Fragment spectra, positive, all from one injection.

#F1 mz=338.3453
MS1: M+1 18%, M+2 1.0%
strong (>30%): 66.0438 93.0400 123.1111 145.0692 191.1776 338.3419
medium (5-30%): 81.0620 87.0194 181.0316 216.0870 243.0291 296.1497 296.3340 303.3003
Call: Mass differences fit C2H2O to 296.3340. No confident formula. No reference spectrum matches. Elutes at 14.5 min. Energy setting: 15.

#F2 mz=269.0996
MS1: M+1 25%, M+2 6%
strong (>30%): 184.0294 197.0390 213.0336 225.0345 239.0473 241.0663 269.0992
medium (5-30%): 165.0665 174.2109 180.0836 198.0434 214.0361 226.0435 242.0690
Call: [M+H]+ of C17H16OS; best candidate, uncertain: 2,4-Diethyl-thioxanthen-9-one, CCc1cc(CC)c2sc3ccccc3c(=O)c2c1. This scan alone may not settle the call. Estimated probability 0.50. Elutes at 14.4 min. Energy setting: 15.
Ranked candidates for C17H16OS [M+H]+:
  2,4-Diethyl-thioxanthen-9-one, CCc1cc(CC)c2sc3ccccc3c(=O)c2c1 0.50
  something else 0.50
Peak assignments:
  197.0390 C13H9S+ (loss of C4H8O)
  213.0336 C13H9OS+ (loss of C4H8)
  225.0345 C14H9OS+ (loss of C3H8)
  241.0663 C15H13OS+ (loss of C2H4)
  269.0992 C17H17OS+ (precursor)

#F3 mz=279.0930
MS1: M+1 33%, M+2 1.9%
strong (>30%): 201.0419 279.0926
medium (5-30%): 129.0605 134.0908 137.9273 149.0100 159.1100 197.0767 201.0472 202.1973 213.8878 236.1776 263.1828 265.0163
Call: Ion formula C18H16OP+; adduct and structure open. This scan alone may not settle the call. Some main peaks are unassigned, so the spectrum may be mixed. Elutes at 14.3 min. Energy setting: 15.

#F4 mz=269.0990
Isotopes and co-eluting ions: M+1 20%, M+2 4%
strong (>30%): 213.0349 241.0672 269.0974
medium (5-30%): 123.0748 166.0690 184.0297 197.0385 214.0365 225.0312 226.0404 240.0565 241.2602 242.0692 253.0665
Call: [M+H]+ of C17H16OS; best candidate, uncertain: 2,4-Diethyl-thioxanthen-9-one, CCc1cc(CC)c2sc3ccccc3c(=O)c2c1. This scan alone may not settle the call. Estimated probability 0.50. Elutes at 14.3 min. Energy setting: 15.
Ranked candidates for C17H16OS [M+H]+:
  2,4-Diethyl-thioxanthen-9-one, CCc1cc(CC)c2sc3ccccc3c(=O)c2c1 0.50
  something else 0.50
Peak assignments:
  213.0349 C13H9OS+ (loss of C4H8)
  241.0672 C15H13OS+ (loss of C2H4)
  253.0665 C16H13OS+ (loss of CH4)
  269.0974 C17H17OS+ (precursor)

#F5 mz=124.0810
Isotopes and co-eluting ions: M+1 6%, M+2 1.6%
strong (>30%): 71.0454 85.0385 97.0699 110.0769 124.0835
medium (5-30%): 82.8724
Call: Mass differences fit HCN to 97.0699. No confident formula. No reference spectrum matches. Elutes at 14.4 min. Energy setting: 15.

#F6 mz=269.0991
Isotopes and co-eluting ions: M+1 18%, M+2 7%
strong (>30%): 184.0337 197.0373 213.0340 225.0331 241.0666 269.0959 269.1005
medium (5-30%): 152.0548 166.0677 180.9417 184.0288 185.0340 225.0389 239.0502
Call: [M+H]+ of C17H16OS; best candidate, uncertain: 2,4-Diethyl-thioxanthen-9-one, CCc1cc(CC)c2sc3ccccc3c(=O)c2c1. This scan alone may not settle the call. Estimated probability 0.50. Elutes at 14.5 min. Energy setting: 15.
Ranked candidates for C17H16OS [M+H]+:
  2,4-Diethyl-thioxanthen-9-one, CCc1cc(CC)c2sc3ccccc3c(=O)c2c1 0.50
  3,5-diethylthioxanthen-9-one, CCc1ccc2c(=O)c3cccc(CC)c3sc2c1 0.03
  2,3-diethylthioxanthen-9-one, CCc1cc2sc3ccccc3c(=O)c2cc1CC 0.03
  something else 0.44
Peak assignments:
  213.0340 C13H9OS+ (loss of C4H8)
  239.0502 C15H11OS+ (loss of C2H6)
  241.0666 C15H13OS+ (loss of C2H4)
  269.0959 C17H17OS+ (precursor)
  269.1005 C17H17OS+ (precursor)

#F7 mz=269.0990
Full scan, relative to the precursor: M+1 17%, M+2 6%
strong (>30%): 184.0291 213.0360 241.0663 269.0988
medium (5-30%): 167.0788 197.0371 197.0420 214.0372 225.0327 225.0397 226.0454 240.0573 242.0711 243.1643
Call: [M+H]+ of C17H16OS; best candidate, uncertain: 2,4-Diethyl-thioxanthen-9-one, CCc1cc(CC)c2sc3ccccc3c(=O)c2c1. Estimated probability 0.54. Elutes at 14.5 min. Energy setting: 15.
Ranked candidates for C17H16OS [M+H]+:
  2,4-Diethyl-thioxanthen-9-one, CCc1cc(CC)c2sc3ccccc3c(=O)c2c1 0.54
  1,2-diethylthioxanthen-9-one, CCc1ccc2sc3ccccc3c(=O)c2c1CC 0.04
  something else 0.42
Peak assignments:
  197.0420 C13H9S+ (loss of C4H8O)
  213.0360 C13H9OS+ (loss of C4H8)
  241.0663 C15H13OS+ (loss of C2H4)
  269.0988 C17H17OS+ (precursor)

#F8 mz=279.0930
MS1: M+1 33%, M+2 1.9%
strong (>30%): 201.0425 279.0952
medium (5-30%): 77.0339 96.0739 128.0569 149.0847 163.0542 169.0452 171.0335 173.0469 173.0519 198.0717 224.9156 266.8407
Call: Ion formula C18H16OP+; adduct and structure open. Some main peaks are unassigned, so the spectrum may be mixed. Elutes at 14.4 min. Energy setting: 15.

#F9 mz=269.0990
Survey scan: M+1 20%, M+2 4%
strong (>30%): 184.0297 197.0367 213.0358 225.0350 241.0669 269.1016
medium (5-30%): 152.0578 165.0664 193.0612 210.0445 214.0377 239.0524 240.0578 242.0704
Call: [M+H]+ of C17H16OS; best candidate, uncertain: 2,4-Diethyl-thioxanthen-9-one, CCc1cc(CC)c2sc3ccccc3c(=O)c2c1. This scan alone may not settle the call. Estimated probability 0.59. Elutes at 14.3 min. Energy setting: 15.
Ranked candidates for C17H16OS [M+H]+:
  2,4-Diethyl-thioxanthen-9-one, CCc1cc(CC)c2sc3ccccc3c(=O)c2c1 0.59
  something else 0.41
Peak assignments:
  213.0358 C13H9OS+ (loss of C4H8)
  225.0350 C14H9OS+ (loss of C3H8)
  239.0524 C15H11OS+ (loss of C2H6)
  241.0669 C15H13OS+ (loss of C2H4)
  269.1016 C17H17OS+ (precursor)

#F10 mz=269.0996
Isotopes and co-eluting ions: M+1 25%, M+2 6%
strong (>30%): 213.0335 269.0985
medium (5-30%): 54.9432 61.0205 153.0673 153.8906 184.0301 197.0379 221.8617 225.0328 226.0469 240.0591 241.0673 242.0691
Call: [M+H]+ of C17H16OS; best candidate, uncertain: 2,4-Diethyl-thioxanthen-9-one, CCc1cc(CC)c2sc3ccccc3c(=O)c2c1. Elutes at 14.4 min. Energy setting: 15.

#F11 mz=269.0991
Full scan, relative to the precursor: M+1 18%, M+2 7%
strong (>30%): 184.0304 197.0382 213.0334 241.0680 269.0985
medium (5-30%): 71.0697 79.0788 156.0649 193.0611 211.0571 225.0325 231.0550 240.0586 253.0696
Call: Likely 2,4-Diethyl-thioxanthen-9-one, CCc1cc(CC)c2sc3ccccc3c(=O)c2c1 (C17H16OS, [M+H]+). Elutes at 14.4 min. Energy setting: 15.

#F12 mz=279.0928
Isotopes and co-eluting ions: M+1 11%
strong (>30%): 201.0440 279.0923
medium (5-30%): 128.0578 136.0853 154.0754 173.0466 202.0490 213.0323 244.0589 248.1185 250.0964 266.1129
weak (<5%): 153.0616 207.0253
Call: [M+H]+ of C18H15OP; best candidate, uncertain: Triphenylphosphine oxide, O=P(c1ccccc1)(c1ccccc1)c1ccccc1. Estimated probability 0.62. Elutes at 14.5 min. Energy setting: 15.
Ranked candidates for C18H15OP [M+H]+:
  Triphenylphosphine oxide, O=P(c1ccccc1)(c1ccccc1)c1ccccc1 0.62
  something else 0.38
Peak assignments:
  201.0440 C12H10OP+ (loss of C6H6)
  279.0923 C18H16OP+ (precursor)

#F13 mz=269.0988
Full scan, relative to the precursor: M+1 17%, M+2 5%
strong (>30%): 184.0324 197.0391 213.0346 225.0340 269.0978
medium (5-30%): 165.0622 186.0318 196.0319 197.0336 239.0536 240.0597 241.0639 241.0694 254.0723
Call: [M+H]+ of C17H16OS; best candidate, uncertain: 2,4-Diethyl-thioxanthen-9-one, CCc1cc(CC)c2sc3ccccc3c(=O)c2c1. Likely class: Benzothiophenes. Estimated probability 0.64. Elutes at 14.4 min. Energy setting: 15.
Ranked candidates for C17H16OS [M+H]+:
  2,4-Diethyl-thioxanthen-9-one, CCc1cc(CC)c2sc3ccccc3c(=O)c2c1 0.64
  something else 0.36
Peak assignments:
  197.0391 C13H9S+ (loss of C4H8O)
  213.0346 C13H9OS+ (loss of C4H8)
  225.0340 C14H9OS+ (loss of C3H8)
  239.0536 C15H11OS+ (loss of C2H6)
  241.0694 C15H13OS+ (loss of C2H4)
  269.0978 C17H17OS+ (precursor)

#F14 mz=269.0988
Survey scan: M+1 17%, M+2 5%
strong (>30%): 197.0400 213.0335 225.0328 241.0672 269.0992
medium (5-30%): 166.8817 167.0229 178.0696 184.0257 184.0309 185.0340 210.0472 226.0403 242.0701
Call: [M+H]+ of C17H16OS; best candidate, uncertain: 2,4-Diethyl-thioxanthen-9-one, CCc1cc(CC)c2sc3ccccc3c(=O)c2c1. This scan alone may not settle the call. Estimated probability 0.60. Elutes at 14.4 min. Energy setting: 15.
Ranked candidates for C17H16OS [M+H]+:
  2,4-Diethyl-thioxanthen-9-one, CCc1cc(CC)c2sc3ccccc3c(=O)c2c1 0.60
  something else 0.40
Peak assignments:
  197.0400 C13H9S+ (loss of C4H8O)
  213.0335 C13H9OS+ (loss of C4H8)
  241.0672 C15H13OS+ (loss of C2H4)
  269.0992 C17H17OS+ (precursor)

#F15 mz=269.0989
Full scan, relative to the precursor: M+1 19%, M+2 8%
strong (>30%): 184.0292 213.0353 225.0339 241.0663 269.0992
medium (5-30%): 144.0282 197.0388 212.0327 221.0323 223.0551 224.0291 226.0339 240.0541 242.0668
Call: [M+H]+ of C17H16OS; best candidate, uncertain: 2,4-Diethyl-thioxanthen-9-one, CCc1cc(CC)c2sc3ccccc3c(=O)c2c1. This scan alone may not settle the call. Estimated probability 0.59. Elutes at 14.3 min. Energy setting: 15.
Ranked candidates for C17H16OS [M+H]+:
  2,4-Diethyl-thioxanthen-9-one, CCc1cc(CC)c2sc3ccccc3c(=O)c2c1 0.59
  1,2-diethylthioxanthen-9-one, CCc1ccc2sc3ccccc3c(=O)c2c1CC 0.04
  something else 0.37
Peak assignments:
  197.0388 C13H9S+ (loss of C4H8O)
  213.0353 C13H9OS+ (loss of C4H8)
  223.0551 C15H11S+ (loss of C2H6O)
  225.0339 C14H9OS+ (loss of C3H8)
  241.0663 C15H13OS+ (loss of C2H4)
  269.0992 C17H17OS+ (precursor)

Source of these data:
MS platform: Waters SYNAPT G2-S
